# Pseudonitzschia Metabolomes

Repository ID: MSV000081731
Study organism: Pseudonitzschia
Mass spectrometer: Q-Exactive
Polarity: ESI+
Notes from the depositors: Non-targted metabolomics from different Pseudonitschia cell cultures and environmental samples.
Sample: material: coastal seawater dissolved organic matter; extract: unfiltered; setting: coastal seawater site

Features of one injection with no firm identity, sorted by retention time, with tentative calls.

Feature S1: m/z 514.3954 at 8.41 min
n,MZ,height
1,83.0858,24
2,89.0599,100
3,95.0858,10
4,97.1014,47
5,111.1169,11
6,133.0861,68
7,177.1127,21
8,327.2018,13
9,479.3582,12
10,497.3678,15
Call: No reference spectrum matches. Formula: undetermined. By mass alone: 133.0861 C6H13O3+, 111.1169 C8H15+, 97.1014 C7H13+, 95.0858 C7H11+, 89.0599 C4H9O2+, 83.0858 C6H11+. Often a marker: 133.0861 (polyethylene glycol unit), 89.0599 (polyethylene glycol unit); isomers are possible.

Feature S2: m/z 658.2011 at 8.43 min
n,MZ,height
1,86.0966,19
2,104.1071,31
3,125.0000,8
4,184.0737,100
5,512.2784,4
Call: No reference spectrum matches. Formula: undetermined. By mass alone: 104.1071 C5H14NO+, 86.0966 C5H12N+. Often a marker: 104.1071 (choline); isomers are possible.

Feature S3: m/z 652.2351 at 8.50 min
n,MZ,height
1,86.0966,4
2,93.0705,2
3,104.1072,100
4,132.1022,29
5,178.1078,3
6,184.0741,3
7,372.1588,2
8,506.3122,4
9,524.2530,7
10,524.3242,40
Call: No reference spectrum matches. Formula: undetermined. By mass alone: 132.1022 C6H14NO2+, 104.1072 C5H14NO+. Often a marker: 104.1072 (choline); isomers are possible.

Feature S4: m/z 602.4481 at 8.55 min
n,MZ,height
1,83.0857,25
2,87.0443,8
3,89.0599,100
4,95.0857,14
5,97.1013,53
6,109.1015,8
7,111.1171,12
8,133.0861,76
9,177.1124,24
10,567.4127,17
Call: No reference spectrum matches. Formula: undetermined. By mass alone: 133.0861 C6H13O3+, 111.1171 C8H15+, 109.1015 C8H13+, 97.1013 C7H13+, 95.0857 C7H11+, 89.0599 C4H9O2+, 87.0443 C4H7O2+, 83.0857 C6H11+. Often a marker: 133.0861 (polyethylene glycol unit), 89.0599 (polyethylene glycol unit); isomers are possible.

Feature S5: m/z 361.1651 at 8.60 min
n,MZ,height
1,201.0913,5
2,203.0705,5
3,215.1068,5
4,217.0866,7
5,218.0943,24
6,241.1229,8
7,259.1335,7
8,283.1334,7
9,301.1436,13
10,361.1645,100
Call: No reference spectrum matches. Formula: undetermined.

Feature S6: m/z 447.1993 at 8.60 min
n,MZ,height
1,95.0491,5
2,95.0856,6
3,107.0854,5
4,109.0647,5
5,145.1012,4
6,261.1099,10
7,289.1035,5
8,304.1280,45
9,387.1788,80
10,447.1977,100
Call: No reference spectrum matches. Formula: undetermined. By mass alone: 145.1012 C11H13+, 107.0854 C8H11+, 95.0856 C7H11+.

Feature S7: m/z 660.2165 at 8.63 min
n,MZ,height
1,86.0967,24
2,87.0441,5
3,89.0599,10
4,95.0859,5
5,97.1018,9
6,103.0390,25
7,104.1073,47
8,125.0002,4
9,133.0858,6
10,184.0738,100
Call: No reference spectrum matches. Formula: undetermined. By mass alone: 104.1073 C5H14NO+, 103.0390 C4H7O3+, 97.1018 C7H13+, 95.0859 C7H11+, 89.0599 C4H9O2+, 86.0967 C5H12N+. Often a marker: 104.1073 (choline); isomers are possible.

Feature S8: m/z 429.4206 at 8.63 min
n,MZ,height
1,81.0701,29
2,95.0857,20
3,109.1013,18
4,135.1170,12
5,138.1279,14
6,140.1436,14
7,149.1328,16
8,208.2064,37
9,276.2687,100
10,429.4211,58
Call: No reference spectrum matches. Formula: undetermined. By mass alone: 149.1328 C11H17+, 140.1436 C9H18N+, 138.1279 C9H16N+, 135.1170 C10H15+, 109.1013 C8H13+, 95.0857 C7H11+, 81.0701 C6H9+.
